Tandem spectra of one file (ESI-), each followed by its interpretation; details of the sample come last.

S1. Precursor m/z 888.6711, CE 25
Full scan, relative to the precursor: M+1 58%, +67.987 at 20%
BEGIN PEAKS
112.984[14.7]
121.938[12.8]
152.984[11.1]
227.202[13.9] "C14H27O2-"
253.216[23.2]
255.232[80.2] "C16H31O2-"
279.278[11.0]
281.249[96.2] "C18H33O2-"
283.266[17.2]
337.311[91.5] "C22H41O2-"
339.326[23.7] "C22H43O2-"
365.343[78.8] "C24H45O2-"
828.642[100.0]
END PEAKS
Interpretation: Ion formula C49H95NO10P-; adduct and structure open. Class: Glycerophospholipids. Confidence 0.99. Retention 772 s.

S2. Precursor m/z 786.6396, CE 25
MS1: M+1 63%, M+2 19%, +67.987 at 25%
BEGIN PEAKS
242.943[11.8]
281.247[19.0]
337.312[100.0] "C22H41O2-"
710.003[9.7]
786.635[33.4] "precursor"
END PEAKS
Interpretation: Ion formula probably C45H89NO7P-. Confidence 0.64. Retention 828 s.

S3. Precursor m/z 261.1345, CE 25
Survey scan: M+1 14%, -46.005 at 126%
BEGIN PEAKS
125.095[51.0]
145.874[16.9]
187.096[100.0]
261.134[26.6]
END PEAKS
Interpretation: Ion formula probably C12H21O6-. Retention 1010 s.

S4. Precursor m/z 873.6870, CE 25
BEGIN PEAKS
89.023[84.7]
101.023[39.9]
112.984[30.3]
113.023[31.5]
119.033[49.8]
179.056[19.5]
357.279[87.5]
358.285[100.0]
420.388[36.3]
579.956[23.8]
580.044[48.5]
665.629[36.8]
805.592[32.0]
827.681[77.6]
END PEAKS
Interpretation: Ion formula probably C49H94NO11-. What was isolated is the M+1 isotope of that ion. The spectrum may be mixed. Retention 684 s.

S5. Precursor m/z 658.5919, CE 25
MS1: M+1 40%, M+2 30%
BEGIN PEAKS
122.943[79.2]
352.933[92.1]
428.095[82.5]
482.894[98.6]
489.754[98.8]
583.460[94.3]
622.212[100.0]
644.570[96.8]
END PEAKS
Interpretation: Likely inorganic or metal-containing ion. Confidence 0.65. Retention 804 s.

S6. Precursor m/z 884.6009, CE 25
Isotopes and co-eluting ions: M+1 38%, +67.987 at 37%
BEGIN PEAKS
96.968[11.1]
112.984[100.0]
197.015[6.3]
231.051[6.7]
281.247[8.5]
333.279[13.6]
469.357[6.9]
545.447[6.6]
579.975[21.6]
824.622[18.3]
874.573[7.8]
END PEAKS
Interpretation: Ion formula probably C46H88NNaO11P-. This ion alone may not settle the call. Retention 677 s.

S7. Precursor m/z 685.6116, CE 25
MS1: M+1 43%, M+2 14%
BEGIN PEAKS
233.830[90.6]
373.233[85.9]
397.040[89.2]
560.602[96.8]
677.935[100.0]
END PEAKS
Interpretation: Likely inorganic or metal-containing ion. Confidence 0.65. Retention 808 s.

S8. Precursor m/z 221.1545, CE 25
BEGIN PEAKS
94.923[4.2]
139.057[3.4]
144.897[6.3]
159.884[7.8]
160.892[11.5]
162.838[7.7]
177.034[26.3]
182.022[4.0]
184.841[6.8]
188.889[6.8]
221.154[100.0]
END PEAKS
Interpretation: Ion formula C14H21O2-; adduct and structure open. Possibly formed in the source. The spectrum may be mixed. Retention 931 s.

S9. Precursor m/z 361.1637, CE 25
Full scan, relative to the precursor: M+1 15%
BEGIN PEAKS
106.128[24.8]
112.130[25.8]
117.882[24.3]
125.129[22.5]
155.883[24.2]
205.114[27.1]
221.155[72.7] "C14H21O2-"
236.105[96.2] "C13H16O4-•"
272.780[25.5]
293.176[100.0] "C17H25O4- (CHNaO2 lost)"
309.206[26.5]
END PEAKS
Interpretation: C18H26NaO6-; most likely C17H26O4 as [M-H+HCOONa]-. No structure assigned. This ion alone may not settle the call. Confidence 0.87. Retention 700 s.

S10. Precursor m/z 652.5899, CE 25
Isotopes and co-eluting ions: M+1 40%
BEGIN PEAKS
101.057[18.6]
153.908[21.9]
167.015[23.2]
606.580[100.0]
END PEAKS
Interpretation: Ion formula probably C40H78NO5-. Retention 748 s.

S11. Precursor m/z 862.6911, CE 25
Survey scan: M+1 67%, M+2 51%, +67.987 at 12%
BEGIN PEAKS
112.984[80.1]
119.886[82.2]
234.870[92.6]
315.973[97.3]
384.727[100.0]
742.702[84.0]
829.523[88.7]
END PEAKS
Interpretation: Ion formula probably C48H97NO9P-. Much of the strong signal is not assigned to this ion. Retention 833 s.

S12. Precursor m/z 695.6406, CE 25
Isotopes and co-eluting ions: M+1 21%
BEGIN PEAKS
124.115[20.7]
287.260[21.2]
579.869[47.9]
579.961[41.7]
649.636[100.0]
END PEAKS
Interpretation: Likely inorganic or metal-containing ion. Confidence 0.65. Retention 810 s.

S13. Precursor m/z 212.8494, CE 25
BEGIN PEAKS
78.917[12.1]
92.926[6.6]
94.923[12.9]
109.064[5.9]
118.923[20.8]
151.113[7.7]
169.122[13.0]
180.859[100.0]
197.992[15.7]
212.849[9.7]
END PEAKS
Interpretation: Likely inorganic or metal-containing ion. Confidence 0.80. The spectrum may be mixed. Retention 1098 s.

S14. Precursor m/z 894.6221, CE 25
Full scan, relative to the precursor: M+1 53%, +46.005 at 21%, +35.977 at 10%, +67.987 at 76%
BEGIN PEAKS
152.995[33.4]
205.984[7.5] "C3H6NNaO6P-"
281.249[13.9] "C18H33O2-"
309.281[35.7] "C20H37O2-"
337.310[8.7]
367.359[38.4] "C24H47O2-"
417.244[7.5] "C28H33O3-"
503.353[16.9]
544.266[14.6] "C24H44NNaO9P-"
630.375[29.4] "C30H58NNaO9P-"
644.667[8.0] "C42H87NNaO-"
758.608[29.3] "C43H85NO7P-"
840.319[7.8]
894.619[100.0] "precursor"
END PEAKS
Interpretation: Probably PS 42:1, C48H92NO10P, as [M+Na-2H]-. This ion alone may not settle the call. Confidence 0.88. Retention 761 s.

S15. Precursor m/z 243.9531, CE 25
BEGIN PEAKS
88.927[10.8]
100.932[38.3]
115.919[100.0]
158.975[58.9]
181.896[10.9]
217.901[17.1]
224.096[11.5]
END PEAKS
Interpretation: Likely inorganic or metal-containing ion. Confidence 0.80. Retention 1052 s.

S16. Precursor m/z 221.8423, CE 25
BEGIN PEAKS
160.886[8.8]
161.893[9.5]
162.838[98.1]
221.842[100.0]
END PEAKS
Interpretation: Likely inorganic or metal-containing ion. Confidence 0.80. The spectrum may be mixed. Retention 1101 s.

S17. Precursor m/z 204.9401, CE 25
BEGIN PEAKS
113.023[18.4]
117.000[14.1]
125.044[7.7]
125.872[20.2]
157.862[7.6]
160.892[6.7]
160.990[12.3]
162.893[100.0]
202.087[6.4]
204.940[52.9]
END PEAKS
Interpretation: Likely inorganic or metal-containing ion. Confidence 0.80. Retention 968 s.

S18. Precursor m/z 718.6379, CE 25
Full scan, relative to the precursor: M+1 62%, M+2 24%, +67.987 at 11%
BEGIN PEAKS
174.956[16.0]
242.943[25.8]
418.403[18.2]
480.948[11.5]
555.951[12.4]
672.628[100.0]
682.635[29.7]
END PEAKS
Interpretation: Ranked ion formulas (unconfirmed): C45H84NO5- 0.16. Retention 785 s.

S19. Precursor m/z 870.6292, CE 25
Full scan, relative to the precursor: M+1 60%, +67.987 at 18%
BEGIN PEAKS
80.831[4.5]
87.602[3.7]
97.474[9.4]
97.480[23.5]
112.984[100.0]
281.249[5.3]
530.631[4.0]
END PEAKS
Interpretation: Ion formula probably C46H89NNaO12-. This ion alone may not settle the call. Retention 676 s.

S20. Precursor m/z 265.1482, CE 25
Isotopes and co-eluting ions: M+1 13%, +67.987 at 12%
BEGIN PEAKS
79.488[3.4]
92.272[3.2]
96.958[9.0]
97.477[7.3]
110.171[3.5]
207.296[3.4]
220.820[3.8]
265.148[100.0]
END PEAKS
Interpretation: Likely inorganic or metal-containing ion. This scan alone may not settle the call. Confidence 0.78. Retention 1216 s.

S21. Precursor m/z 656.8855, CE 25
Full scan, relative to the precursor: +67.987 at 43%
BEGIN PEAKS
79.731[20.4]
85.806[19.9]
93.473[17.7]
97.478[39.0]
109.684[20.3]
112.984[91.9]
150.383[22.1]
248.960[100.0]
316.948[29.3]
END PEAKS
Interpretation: Probably not a sample metabolite as such: salt cluster ion, C10O10F15Na4-. Confidence 0.60. Retention 1043 s.

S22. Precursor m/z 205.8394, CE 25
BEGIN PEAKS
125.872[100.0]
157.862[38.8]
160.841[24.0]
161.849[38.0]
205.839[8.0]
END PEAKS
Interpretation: Likely inorganic or metal-containing ion. Confidence 0.80. Retention 1216 s.

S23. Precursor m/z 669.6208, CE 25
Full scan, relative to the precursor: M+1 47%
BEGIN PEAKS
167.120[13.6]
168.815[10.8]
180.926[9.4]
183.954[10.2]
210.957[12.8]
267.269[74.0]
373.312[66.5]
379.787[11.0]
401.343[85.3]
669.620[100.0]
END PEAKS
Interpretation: Ranked ion formulas (unconfirmed): C45H81O3- 0.65. If right, neutral C45H82O3, [M-H]-. Assuming C45H81O3-: peaks explained: 401.343 C27H45O2-, 373.312 C25H41O2-, 267.269 C18H35O-. Retention 880 s.

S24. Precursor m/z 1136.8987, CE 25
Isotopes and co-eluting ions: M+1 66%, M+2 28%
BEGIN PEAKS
77.999[12.9] "C4NO-"
116.949[13.1]
293.768[15.2]
303.233[100.0] "C20H31O2-"
1104.088[17.1]
1136.882[22.5]
END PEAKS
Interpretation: Tentatively the lipid PC 62:8 (C70H124NO8P, [M-H]-). Confidence 0.64. Retention 1010 s.

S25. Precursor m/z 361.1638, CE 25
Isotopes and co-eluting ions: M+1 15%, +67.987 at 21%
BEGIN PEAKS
212.164[17.7]
221.154[19.2] "C14H21O2-"
236.106[100.0] "C13H16O4-•"
293.177[56.2] "C17H25O4- (CHNaO2 lost)"
END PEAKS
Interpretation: Ion formula probably C18H26NaO6-. This ion alone may not settle the call. Confidence 0.53. Retention 929 s.

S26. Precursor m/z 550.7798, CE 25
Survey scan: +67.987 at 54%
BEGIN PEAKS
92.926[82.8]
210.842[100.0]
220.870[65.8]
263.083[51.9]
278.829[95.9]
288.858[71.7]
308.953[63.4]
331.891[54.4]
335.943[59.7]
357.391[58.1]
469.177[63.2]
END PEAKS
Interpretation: Likely inorganic or metal-containing ion. Confidence 0.65. Retention 1089 s.

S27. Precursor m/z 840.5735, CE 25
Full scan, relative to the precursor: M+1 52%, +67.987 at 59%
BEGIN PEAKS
89.945[5.6]
140.011[7.3]
238.100[6.2]
255.229[5.5]
281.249[100.0] "C18H33O2-"
283.263[30.2] "C18H35O2-"
298.890[5.7]
309.280[81.4] "C20H37O2-"
311.295[24.9] "C20H39O2-"
480.309[8.8] "C23H47NO7P-"
579.870[12.7]
772.585[61.7]
772.947[6.2]
END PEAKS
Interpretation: Probably PE 38:1, C43H84NO8P, as [M-H+HCOONa]-. This ion alone may not settle the call. Confidence 0.87. Retention 719 s.

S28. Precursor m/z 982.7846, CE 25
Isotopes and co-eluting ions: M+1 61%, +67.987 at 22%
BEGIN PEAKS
112.984[7.3]
255.232[9.8] "C16H31O2-"
264.737[5.6]
277.146[5.6]
281.249[100.0] "C18H33O2-"
283.264[32.4] "C18H35O2-"
351.344[6.1]
500.576[5.3]
876.033[7.8]
906.164[7.0]
982.778[23.8] "precursor"
END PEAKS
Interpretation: C57H109NO9P-; most likely C57H110NO9P as [M-H]-. No structure assigned. This scan alone may not settle the call. Confidence 0.73. Retention 903 s.

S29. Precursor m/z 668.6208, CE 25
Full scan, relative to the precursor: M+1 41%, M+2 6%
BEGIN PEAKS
177.046[8.3]
198.936[8.0]
224.804[6.2]
241.181[6.6] "C14H25O3-"
364.356[15.0]
579.685[7.7]
622.615[100.0] "C40H80NO3- (CH2O2 lost)"
END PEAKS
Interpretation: Ion formula probably C41H82NO5-. Confidence 0.86. Retention 800 s.

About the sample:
Species: Homo sapiens
Mass spectrometer: Thermo Q Exactive Orbitrap
Study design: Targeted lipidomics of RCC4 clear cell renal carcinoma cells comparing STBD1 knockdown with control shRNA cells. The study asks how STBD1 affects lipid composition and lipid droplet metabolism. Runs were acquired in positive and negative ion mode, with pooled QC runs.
Method: negative ion mode
Strain: RCC4
Medium: DMEM with 10% fetal bovine serum
Extract: methanol-chloroform lipid extraction
Material: renal cancer cells
Genotype: STBD1 knockdown (shSTBD1)
Dataset: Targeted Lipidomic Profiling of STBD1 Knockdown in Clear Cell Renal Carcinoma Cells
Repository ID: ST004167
